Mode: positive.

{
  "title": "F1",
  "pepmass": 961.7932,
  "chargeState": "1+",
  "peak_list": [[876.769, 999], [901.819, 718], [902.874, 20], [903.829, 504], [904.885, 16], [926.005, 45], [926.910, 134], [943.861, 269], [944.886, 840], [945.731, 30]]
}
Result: Ion formula probably C54H110N2O9P+. It comes off at 27.0 min.

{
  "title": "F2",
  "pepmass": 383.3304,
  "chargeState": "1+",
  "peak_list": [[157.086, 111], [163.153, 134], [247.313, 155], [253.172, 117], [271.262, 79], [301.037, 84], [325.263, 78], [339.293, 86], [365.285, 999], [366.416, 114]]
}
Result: By mass alone: 157.086 C8H13O3+. It comes off at 15.1 min.

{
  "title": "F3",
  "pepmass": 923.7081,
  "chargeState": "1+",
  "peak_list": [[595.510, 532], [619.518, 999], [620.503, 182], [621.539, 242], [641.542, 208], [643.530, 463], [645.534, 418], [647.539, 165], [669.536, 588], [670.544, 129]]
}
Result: The ion is C59H96NaO6+. A better scan would help confirm this. It comes off at 26.5 min.

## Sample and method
MS platform: LTQ Velos ETD
Study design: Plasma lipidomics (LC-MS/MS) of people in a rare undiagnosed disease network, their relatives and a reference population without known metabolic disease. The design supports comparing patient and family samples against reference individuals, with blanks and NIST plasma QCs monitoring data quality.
Method: LC-MS/MS lipidomics positive mode
Run type: pooled QC
Data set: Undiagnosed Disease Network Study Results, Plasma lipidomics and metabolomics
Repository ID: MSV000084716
